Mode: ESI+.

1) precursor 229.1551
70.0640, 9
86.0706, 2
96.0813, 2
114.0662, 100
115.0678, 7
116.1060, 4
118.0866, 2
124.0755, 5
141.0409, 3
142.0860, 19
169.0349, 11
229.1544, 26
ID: Best ion formula, uncertain: C11H21N2O3+. This scan alone may not settle the call. Retention time: 0.3 min.

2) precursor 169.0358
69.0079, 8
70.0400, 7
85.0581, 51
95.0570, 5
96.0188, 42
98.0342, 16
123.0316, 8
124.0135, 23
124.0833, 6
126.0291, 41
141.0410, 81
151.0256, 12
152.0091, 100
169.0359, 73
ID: [M+H]+ of C5H4N4O3, probably Uric acid, O=c1[nH]c(=O)c2[nH]c(O)nc2[nH]1. Likely class: Imidazopyrimidines. (p = 0.84). Retention time: 0.3 min.
Possible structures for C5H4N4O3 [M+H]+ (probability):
Uric acid, O=c1[nH]c(=O)c2[nH]c(O)nc2[nH]1 0.84
2,4-dihydro-1H-pyrazolo[4,3-d]pyrimidine-3,5,7-trione, O=c1[nH]c(=O)c2[nH][nH]c(=O)c2[nH]1 0.04
something else 0.12
Peak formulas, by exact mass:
69.0079 C2HN2O+ loss of C3H4N2O2
96.0188 C3H2N3O+ loss of C2H3NO2
98.0342 C3H4N3O+ loss of C2HNO2
124.0135 C4H2N3O2+ loss of CH3NO
126.0291 C4H4N3O2+ loss of HNCO
141.0410 C4H5N4O2+ loss of CO
151.0256 C5H3N4O2+ loss of H2O
169.0359 precursor

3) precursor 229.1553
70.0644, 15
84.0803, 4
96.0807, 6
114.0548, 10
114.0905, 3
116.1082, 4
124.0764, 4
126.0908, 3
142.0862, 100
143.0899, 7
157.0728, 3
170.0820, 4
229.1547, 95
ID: Tentatively Tmap, CC(C(=O)N1CCCC1C(=O)[O-])[N+](C)(C)C (C11H21N2O3, [M]+). (p = 0.68). Retention time: 0.3 min.
Possible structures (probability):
Tmap, CC(C(=O)N1CCCC1C(=O)[O-])[N+](C)(C)C as [M]+ 0.68
C[N+](C)(C)CCC(=O)N1CCCC1C(=O)O as [M]+ (in silico) 0.03
something else 0.29
Peak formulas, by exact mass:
70.0644 C4H8N+ loss of C7H13NO3
84.0803 C5H10N+ loss of C6H11NO3
96.0807 C6H10N+ loss of C5H11NO3
114.0548 C5H8NO2+ loss of C6H13NO
124.0764 C7H10NO+ loss of C4H11NO2
142.0862 C7H12NO2+ loss of C4H9NO
229.1547 precursor

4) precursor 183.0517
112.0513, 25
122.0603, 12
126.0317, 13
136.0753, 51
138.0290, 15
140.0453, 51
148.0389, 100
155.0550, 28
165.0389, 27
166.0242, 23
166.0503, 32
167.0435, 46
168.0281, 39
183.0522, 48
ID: Ion formula C6H7N4O3+; adduct and structure open. This scan alone may not settle the call. Retention time: 0.4 min.

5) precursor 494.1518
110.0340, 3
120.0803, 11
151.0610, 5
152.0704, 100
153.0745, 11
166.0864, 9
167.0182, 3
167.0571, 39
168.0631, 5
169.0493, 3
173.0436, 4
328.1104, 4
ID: Fragments with one fitting formula: 152.0704 C8H10NO2+, 120.0803 C8H10N+. Retention time: 0.5 min.

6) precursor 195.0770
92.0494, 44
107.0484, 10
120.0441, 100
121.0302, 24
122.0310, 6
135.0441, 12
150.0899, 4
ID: [M+H]+ of C9H10N2O3, probably 4-Aminohippuric acid, Nc1ccc(C(=O)NCC(=O)O)cc1. Likely class: Benzene and substituted derivatives. (p = 0.82). Retention time: 0.8 min.
Possible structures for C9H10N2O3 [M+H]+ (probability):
4-Aminohippuric acid, Nc1ccc(C(=O)NCC(=O)O)cc1 0.82
something else 0.18
Peak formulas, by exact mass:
92.0494 C6H6N+ loss of C3H5NO3
107.0484 C7H7O+ loss of C2H4N2O2
120.0441 C7H6NO+ loss of C2H5NO2
135.0441 C8H7O2+ loss of CH4N2O

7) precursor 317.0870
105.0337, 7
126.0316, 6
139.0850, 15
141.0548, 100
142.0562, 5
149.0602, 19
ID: Ion C13H17O9+, likely [M+H]+ of C13H16O9; structure open. Likely class: Organooxygen compounds. This scan alone may not settle the call. (p = 0.87). Retention time: 1.2 min.
Peak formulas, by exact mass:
105.0337 C7H5O+
141.0548 C7H9O3+ loss of C6H8O6
149.0602 C9H9O2+ loss of C4H8O7

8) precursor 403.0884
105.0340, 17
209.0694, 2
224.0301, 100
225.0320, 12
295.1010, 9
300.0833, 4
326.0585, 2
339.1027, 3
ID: Ranked ion formulas (unconfirmed): C20H20ClN2O3S+, score 0.19. Retention time: 1.7 min.

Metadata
Organism or sample type: Homo sapiens
MS platform: maXis
Run details: clinical group: pregnant; treatment: before probiotic supplement; material: urine; method: C18 RP-UHPLC, positive, Bruker maXis Impact
Data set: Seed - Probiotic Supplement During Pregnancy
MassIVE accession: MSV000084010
